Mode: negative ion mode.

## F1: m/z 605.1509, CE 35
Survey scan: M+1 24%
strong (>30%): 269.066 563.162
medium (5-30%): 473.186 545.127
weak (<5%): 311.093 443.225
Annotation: Best ion formula, uncertain: C28H29O15-. A better scan would help confirm this. Observed at 3266 s.

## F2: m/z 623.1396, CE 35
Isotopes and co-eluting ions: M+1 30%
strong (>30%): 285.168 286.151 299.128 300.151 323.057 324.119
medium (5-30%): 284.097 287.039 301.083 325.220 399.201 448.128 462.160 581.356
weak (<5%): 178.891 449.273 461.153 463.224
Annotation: Best ion formula, uncertain: C31H27O14-. A better scan would help confirm this. Observed at 3295 s.

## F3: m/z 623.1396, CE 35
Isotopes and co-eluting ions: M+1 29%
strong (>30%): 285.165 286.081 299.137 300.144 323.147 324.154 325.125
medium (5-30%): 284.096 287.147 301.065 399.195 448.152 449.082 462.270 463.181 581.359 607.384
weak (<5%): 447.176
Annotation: Best ion formula, uncertain: C31H27O14-. A better scan would help confirm this. Observed at 3293 s.

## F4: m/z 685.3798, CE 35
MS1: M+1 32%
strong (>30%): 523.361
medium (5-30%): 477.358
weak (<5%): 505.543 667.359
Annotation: Tentative formulas, best first: C29H58N4O12P- (80% of fragment height). Observed at 3247 s.

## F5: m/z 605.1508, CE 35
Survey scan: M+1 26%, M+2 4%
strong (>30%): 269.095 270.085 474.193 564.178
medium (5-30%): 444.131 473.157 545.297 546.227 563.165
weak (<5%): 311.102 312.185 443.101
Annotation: Best ion formula, uncertain: C28H29O15-. A better scan would help confirm this. Some main peaks are unassigned, so the spectrum may be mixed. Observed at 3269 s.

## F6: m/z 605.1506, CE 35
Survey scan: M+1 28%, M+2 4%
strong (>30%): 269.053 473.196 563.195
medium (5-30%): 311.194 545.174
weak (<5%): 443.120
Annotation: Best ion formula, uncertain: C28H29O15-. A better scan would help confirm this. Some main peaks are unassigned, so the spectrum may be mixed. Observed at 3271 s.

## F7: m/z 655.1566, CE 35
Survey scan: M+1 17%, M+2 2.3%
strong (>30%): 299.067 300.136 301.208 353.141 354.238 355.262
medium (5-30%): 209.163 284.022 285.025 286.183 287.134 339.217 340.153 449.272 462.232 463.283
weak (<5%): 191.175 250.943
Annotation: Best ion formula, uncertain: C32H28F3N4O4S2-. What was isolated is the M+2 isotope of that ion. Observed at 3263 s.

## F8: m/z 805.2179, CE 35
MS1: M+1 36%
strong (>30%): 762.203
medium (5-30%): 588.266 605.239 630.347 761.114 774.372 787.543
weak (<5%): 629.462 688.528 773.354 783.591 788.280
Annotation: Best ion formula, uncertain: C37H41O20-. A better scan would help confirm this. Confidence 0.78. Observed at 3295 s.

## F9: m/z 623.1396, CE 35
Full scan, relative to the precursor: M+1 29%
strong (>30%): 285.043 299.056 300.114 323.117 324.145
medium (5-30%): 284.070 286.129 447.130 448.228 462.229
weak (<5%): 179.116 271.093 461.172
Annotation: Best ion formula, uncertain: C31H27O14-. A better scan would help confirm this. Observed at 3292 s.

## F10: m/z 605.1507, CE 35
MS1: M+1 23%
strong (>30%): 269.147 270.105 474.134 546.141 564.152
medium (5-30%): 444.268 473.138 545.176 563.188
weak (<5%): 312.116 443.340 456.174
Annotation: Best ion formula, uncertain: C28H29O15-. A better scan would help confirm this. Observed at 3280 s.

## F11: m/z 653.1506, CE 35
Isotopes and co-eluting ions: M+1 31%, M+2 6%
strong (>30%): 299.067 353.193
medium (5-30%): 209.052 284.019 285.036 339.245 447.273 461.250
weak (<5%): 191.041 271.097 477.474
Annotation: Best ion formula, uncertain: C32H28F3N4O4S2-. A better scan would help confirm this. Observed at 3253 s.

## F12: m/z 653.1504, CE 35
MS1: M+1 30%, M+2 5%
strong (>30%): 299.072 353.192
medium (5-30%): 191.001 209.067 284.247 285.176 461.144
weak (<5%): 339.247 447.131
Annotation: Best ion formula, uncertain: C32H28F3N4O4S2-. A better scan would help confirm this. Observed at 3255 s.

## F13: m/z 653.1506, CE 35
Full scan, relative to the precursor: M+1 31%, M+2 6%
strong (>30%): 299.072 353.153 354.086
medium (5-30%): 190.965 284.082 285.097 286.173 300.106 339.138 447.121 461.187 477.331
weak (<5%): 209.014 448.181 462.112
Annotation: Best ion formula, uncertain: C32H28F3N4O4S2-. A better scan would help confirm this. Observed at 3253 s.

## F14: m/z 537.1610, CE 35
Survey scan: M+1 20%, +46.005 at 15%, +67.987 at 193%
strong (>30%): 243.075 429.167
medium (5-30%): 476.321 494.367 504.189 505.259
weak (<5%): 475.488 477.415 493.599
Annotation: Best ion formula, uncertain: C25H29O13-. A better scan would help confirm this. Some main peaks are unassigned, so the spectrum may be mixed. Observed at 3246 s.

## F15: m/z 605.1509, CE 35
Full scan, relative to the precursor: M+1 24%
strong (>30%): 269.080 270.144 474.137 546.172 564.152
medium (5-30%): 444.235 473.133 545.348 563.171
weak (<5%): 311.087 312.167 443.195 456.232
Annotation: Best ion formula, uncertain: C28H29O15-. A better scan would help confirm this. Observed at 3268 s.

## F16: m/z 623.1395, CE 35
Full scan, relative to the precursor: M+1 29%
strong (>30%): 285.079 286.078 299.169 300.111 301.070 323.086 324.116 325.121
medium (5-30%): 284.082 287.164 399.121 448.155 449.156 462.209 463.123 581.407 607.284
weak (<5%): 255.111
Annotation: Best ion formula, uncertain: C31H27O14-. A better scan would help confirm this. Observed at 3296 s.

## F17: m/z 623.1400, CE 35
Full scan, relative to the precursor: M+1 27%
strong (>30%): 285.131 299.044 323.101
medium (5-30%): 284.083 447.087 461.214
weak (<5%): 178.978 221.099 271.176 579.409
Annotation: Best ion formula, uncertain: C31H27O14-. A better scan would help confirm this. Observed at 3290 s.

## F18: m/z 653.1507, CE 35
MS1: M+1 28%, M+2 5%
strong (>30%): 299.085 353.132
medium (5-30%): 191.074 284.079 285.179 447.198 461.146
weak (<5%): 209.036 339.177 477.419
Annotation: Best ion formula, uncertain: C32H28F3N4O4S2-. A better scan would help confirm this. Confidence 0.73. Observed at 3251 s.
Ranked candidates for C32H29F3N4O4S2 [M-H]-: CCCCc1nn(-c2ccccc2C(F)(F)F)c(=O)n1Cc1ccc(-c2ccccc2S(=O)(=O)NC(=O)c2sccc2C)cc1 (0.11); CCCCc1nn(-c2ccccc2C(F)(F)F)c(=O)n1Cc1ccc(-c2ccccc2S(=O)(=O)NC(=O)c2ccc(C)s2)cc1 (0.08); none of these (0.81)

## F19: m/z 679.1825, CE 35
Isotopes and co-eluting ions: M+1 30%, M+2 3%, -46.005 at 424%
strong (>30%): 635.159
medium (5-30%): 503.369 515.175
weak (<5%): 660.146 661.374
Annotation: Tentative formulas, best first: C26H35N2O19- (43% of fragment height). Observed at 3278 s.

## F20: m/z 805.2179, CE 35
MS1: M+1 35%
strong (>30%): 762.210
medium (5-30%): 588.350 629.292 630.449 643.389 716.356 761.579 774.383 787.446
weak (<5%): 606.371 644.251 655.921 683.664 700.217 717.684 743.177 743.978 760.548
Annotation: Best ion formula, uncertain: C37H41O20-. A better scan would help confirm this. Some main peaks are unassigned, so the spectrum may be mixed. Observed at 3297 s.

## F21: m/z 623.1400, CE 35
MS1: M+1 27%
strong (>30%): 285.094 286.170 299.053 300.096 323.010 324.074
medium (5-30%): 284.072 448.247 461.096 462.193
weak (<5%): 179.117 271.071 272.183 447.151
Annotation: Best ion formula, uncertain: C31H27O14-. A better scan would help confirm this. Observed at 3291 s.

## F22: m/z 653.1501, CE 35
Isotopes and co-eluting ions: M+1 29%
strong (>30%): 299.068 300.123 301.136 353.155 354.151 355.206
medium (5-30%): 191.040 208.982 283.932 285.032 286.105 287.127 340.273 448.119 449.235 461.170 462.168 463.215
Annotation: Best ion formula, uncertain: C32H28F3N4O4S2-. A better scan would help confirm this. Confidence 0.73. Observed at 3259 s.
Ranked candidates for C32H29F3N4O4S2 [M-H]-: CCCCc1nn(-c2ccccc2C(F)(F)F)c(=O)n1Cc1ccc(-c2ccccc2S(=O)(=O)NC(=O)c2sccc2C)cc1 (0.19); CCCCc1nn(-c2ccccc2C(F)(F)F)c(=O)n1Cc1ccc(-c2ccccc2S(=O)(=O)NC(=O)c2ccc(C)s2)cc1 (0.06); none of these (0.75)

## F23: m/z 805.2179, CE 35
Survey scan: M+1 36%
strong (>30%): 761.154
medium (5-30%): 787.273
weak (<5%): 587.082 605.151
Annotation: Best ion formula, uncertain: C37H41O20-. A better scan would help confirm this. Confidence 0.78. Observed at 3294 s.

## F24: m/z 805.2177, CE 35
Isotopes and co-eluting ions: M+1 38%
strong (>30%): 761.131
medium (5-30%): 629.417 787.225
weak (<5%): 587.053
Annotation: Best ion formula, uncertain: C37H41O20-. A better scan would help confirm this. Some main peaks are unassigned, so the spectrum may be mixed. Observed at 3292 s.

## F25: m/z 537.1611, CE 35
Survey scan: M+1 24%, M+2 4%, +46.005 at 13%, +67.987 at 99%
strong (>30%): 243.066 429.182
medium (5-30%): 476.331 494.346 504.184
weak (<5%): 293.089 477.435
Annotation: Best ion formula, uncertain: C25H29O13-. Confidence 0.68. Observed at 3249 s.

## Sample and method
Listed for the study as a whole: Petroselinum crispum, blank sample
MS platform: LTQ-FT (Thermo Fisher Scientific)
Sample: treatment: greenhouse grown; cultivar: Paramount; tissue: shoot; organism: Petroselinum crispum
Data set: LC-MS analysis of parsley
Accession: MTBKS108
